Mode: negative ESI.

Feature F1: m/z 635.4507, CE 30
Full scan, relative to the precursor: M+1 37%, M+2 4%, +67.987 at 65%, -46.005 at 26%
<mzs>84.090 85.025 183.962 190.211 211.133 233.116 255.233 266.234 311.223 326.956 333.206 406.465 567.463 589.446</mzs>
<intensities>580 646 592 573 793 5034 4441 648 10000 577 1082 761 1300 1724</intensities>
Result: Tentative composition C35H64NaO8-. This ion alone may not settle the call. RT = 9.0 min.
Assigned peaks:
- 211.133 C12H19O3-
- 233.116 C12H18NaO3-
- 255.233 C16H31O2-
- 311.223 C18H31O4-
- 589.446 C34H62NaO6- (CH2O2 lost)

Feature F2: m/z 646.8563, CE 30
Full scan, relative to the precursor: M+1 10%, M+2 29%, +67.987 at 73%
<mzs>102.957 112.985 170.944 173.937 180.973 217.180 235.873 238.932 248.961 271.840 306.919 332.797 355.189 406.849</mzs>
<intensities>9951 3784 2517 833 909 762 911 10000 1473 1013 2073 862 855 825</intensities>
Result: Likely inorganic or metal-containing ion. RT = 9.0 min

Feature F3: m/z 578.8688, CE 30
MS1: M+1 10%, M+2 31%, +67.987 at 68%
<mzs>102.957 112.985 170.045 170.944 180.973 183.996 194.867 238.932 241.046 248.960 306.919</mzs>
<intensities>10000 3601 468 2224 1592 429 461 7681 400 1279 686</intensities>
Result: Likely inorganic or metal-containing ion. RT = 9.0 min

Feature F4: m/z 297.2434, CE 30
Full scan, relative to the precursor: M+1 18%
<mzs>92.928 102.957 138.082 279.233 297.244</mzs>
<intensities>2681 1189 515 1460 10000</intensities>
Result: The ion is C18H33O3-. May be an in-source fragment. RT = 9.0 min

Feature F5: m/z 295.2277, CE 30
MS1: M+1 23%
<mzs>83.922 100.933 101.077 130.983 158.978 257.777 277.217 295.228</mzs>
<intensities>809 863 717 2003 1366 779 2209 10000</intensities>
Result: The ion is C18H31O3-. May be an in-source fragment. RT = 9.0 min

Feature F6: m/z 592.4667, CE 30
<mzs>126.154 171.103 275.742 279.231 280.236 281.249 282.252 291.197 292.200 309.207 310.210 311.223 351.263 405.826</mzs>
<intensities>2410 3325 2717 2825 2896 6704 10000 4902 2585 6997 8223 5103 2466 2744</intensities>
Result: The ion is C36H63O6-. The selected precursor is its M+1 isotope peak. RT = 9.0 min

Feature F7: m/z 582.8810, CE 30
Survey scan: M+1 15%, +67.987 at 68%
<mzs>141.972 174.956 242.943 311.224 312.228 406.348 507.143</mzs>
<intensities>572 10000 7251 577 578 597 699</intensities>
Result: Likely inorganic or metal-containing ion. RT = 9.0 min

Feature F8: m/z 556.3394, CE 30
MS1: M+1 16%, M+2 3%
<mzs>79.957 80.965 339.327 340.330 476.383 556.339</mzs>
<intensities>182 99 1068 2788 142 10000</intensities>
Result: The ion is C30H51O7S-. The selected precursor is its M+1 isotope peak. RT = 9.0 min

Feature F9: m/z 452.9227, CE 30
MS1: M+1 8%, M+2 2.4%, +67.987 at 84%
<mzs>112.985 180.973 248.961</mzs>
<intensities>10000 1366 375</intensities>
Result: Likely salt cluster ion: C7H7O14Na6-. RT = 9.1 min

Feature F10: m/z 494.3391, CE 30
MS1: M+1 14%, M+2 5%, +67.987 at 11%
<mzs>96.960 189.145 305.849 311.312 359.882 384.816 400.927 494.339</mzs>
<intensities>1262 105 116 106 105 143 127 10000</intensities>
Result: [M-H]- of C29H50O4S; a weak lead is beta-Sitosteryl sulfate, CCC(CCC(C)C1CCC2C3CC=C4CC(OS(=O)(=O)O)CCC4(C)C3CCC12C)C(C)C or something close to it. The selected precursor is its M+1 isotope peak. RT = 9.1 min

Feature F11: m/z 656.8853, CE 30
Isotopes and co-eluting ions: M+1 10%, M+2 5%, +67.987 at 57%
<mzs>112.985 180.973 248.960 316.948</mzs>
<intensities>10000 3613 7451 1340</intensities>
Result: Likely inorganic or metal-containing ion. RT = 9.1 min

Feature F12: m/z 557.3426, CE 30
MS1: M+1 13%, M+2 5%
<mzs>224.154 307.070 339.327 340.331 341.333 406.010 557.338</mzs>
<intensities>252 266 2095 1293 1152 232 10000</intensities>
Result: Tentative composition C30H51O7S-. The selected precursor is its M+2 isotope peak. RT = 9.1 min

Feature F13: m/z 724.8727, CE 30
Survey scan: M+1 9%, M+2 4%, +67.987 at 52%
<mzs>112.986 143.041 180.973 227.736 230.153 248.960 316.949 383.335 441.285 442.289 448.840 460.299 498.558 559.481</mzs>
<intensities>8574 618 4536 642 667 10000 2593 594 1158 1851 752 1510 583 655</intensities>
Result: Likely salt cluster ion: C11H7O18F6Na8-. RT = 9.1 min

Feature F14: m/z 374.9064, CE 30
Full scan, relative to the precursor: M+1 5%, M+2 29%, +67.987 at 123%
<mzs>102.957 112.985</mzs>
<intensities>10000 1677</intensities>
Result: Likely salt cluster ion: C5H5O10ClNa5-. RT = 9.1 min

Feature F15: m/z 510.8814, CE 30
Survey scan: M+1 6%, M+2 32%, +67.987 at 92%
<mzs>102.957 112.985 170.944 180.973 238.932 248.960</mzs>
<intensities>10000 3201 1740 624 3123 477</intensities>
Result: Likely inorganic or metal-containing ion. RT = 9.1 min

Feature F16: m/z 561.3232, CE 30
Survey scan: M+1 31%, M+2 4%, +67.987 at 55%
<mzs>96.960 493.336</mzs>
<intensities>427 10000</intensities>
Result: [M-H+HCOONa]- of C29H50O4S; a weak lead is beta-Sitosteryl sulfate, CCC(CCC(C)C1CCC2C3CC=C4CC(OS(=O)(=O)O)CCC4(C)C3CCC12C)C(C)C or something close to it. This ion alone may not settle the call. RT = 9.1 min.
Assigned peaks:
- 96.960 HO4S-

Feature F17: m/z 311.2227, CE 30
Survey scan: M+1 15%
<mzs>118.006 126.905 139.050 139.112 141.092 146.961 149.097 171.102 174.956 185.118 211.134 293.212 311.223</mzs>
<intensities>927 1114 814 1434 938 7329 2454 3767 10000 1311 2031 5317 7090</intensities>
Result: Tentative composition C18H31O4-. May be an in-source fragment. RT = 9.1 min

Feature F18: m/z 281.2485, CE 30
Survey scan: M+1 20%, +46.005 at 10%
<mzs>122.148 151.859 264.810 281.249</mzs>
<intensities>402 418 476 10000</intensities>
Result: Tentative composition C18H33O2-. May be an in-source fragment. RT = 9.1 min

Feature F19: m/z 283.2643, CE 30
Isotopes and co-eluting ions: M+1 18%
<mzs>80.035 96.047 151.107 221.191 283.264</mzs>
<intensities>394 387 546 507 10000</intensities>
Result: The ion is C18H35O2-. RT = 9.1 min

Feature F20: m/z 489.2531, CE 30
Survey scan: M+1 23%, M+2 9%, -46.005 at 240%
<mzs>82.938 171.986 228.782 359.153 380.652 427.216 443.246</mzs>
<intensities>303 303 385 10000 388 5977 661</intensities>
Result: No confident match or formula. RT = 9.1 min

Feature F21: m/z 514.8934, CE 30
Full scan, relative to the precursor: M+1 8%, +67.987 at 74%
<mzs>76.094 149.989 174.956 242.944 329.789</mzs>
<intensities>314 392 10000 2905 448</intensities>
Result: Likely inorganic or metal-containing ion. RT = 9.1 min

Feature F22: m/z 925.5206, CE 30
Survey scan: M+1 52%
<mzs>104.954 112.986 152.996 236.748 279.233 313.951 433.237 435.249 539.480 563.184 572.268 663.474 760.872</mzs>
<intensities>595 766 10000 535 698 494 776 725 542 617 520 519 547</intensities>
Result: Ion C45H83O15P2-, likely [M-H]- of C45H84O15P2; structure open. Likely class: Glycerophospholipids. RT = 9.1 min.
Assigned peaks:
- 152.996 C3H6O5P-
- 279.233 C18H31O2-
- 435.249 C21H40O7P-
- 539.480 C37H63O2-
Ranked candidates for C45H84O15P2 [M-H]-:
- 0.30 CCCCCC=CCC=CCCCCCCCC(=O)OCC(O)COP(=O)(O)OCC(O)COP(=O)(O)OCC(O)COC(=O)CCCCCCCCCC=CCCCCCC
- 0.05 CCCCCC=CCC=CCCCCCCCCCC(=O)OCC(O)COP(=O)(O)OCC(O)COP(=O)(O)OCC(O)COC(=O)CCCCCCCC=CCCCCCC
- 0.65 not listed

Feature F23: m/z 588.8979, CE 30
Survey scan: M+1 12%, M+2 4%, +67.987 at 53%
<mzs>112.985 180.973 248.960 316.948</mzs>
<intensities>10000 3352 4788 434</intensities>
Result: Likely inorganic or metal-containing ion. RT = 9.1 min

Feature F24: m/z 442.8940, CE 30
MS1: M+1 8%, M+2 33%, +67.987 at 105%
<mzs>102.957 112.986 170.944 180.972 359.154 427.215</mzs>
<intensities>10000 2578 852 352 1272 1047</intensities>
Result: Likely inorganic or metal-containing ion. RT = 9.1 min

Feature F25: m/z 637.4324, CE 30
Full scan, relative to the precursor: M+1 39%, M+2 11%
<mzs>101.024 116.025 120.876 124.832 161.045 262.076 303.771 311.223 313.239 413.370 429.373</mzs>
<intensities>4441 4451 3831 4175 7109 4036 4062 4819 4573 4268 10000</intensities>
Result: Tentative composition C36H61O9-. RT = 9.1 min.
Assigned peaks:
- 101.024 C4H5O3-
- 161.045 C6H9O5-
- 311.223 C18H31O4-
- 313.239 C18H33O4-
- 429.373 C29H49O2-
Ranked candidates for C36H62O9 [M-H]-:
- 0.08 Mogroside I E1, CC(CCC(O)C(C)(C)O)C1CCC2(C)C3CC=C4C(CCC(OC5OC(CO)C(O)C(O)C5O)C4(C)C)C3(C)C(O)CC12C
- 0.04 CC(=CCCC(C)(OC1OC(CO)C(O)C(O)C1O)C1CCC2(C)C1CCC1C3(C)CCC(O)C(C)(C)C3CC(O)C12C)CO
- 0.88 not listed

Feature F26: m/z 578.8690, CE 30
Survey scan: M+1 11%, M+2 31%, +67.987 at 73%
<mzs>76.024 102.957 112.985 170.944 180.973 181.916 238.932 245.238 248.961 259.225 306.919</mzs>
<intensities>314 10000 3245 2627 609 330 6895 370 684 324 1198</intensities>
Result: Likely inorganic or metal-containing ion. RT = 9.1 min

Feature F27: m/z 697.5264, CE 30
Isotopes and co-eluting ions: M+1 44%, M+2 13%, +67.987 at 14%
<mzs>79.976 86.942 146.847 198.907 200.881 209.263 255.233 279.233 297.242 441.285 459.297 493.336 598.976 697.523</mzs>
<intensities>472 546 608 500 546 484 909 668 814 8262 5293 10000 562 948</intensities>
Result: Tentative composition C40H73O9-. RT = 9.1 min.
Assigned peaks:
- 255.233 C16H31O2-
- 279.233 C18H31O2-
- 297.242 C18H33O3-
- 441.285 C24H41O7-
- 459.297 C24H43O8-
- 493.336 C25H49O9-
- 697.523 precursor
Ranked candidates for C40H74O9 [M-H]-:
- 0.09 CCCCCCCCCCCCCCCC(=O)OCC1OC(OC(C)CCCCCCC=CCCCCCCCC(=O)O)C(O)C(O)C1O (in silico)
- 0.04 CCCCCCCCCCCCCCCC(=O)OC1C(OC(C)CCCCCCC=CCCCCCCCC(=O)O)OC(CO)C(O)C1O (in silico)
- 0.87 not listed

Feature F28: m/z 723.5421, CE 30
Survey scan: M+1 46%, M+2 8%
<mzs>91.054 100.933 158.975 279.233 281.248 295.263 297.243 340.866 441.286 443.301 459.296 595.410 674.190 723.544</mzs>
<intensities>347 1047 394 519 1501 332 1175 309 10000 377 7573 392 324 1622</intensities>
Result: Ion C42H75O9-, likely [M-H]- of C42H76O9; structure open. RT = 9.1 min.
Assigned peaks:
- 279.233 C18H31O2-
- 281.248 C18H33O2-
- 297.243 C18H33O3-
- 441.286 C24H41O7-
- 459.296 C24H43O8-
- 723.544 precursor
Ranked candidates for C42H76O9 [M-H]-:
- 0.07 CCCCCCCCC=CCCCCCCCC(=O)OCC1OC(OCCCCCCCCC=CCCCCCCCC(=O)O)C(O)C(O)C1O (in silico)
- 0.04 CCCCCCCCC=CCCCCCCCC(=O)OCC1OC(OC(C)CCCCCCC=CCCCCCCCC(=O)O)C(O)C(O)C1O (in silico)
- 0.89 not listed

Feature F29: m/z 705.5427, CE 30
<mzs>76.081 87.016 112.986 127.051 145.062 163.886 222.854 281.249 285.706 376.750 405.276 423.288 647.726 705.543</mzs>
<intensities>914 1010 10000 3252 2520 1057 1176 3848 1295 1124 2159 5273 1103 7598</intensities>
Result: Tentative composition C41H73N2O7-. A better scan would help confirm this. The spectrum may be mixed. RT = 9.1 min.
Assigned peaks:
- 127.051 C5H7N2O2-
- 145.062 C5H9N2O3-
- 281.249 C18H33O2-
- 405.276 C23H37N2O4-
- 423.288 C23H39N2O5-
- 705.543 precursor

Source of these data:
Sample origin: Helicoverpa armigera
Acquired on: Thermo Fusion Tribrid Orbitrap
Study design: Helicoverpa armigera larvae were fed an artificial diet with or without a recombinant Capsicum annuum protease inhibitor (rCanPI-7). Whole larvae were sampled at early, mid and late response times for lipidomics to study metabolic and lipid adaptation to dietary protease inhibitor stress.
Treatment: artificial diet (control)
Material: whole larvae
Method: negative mode
Time: late response (48 h)
Medium: artificial diet
Study: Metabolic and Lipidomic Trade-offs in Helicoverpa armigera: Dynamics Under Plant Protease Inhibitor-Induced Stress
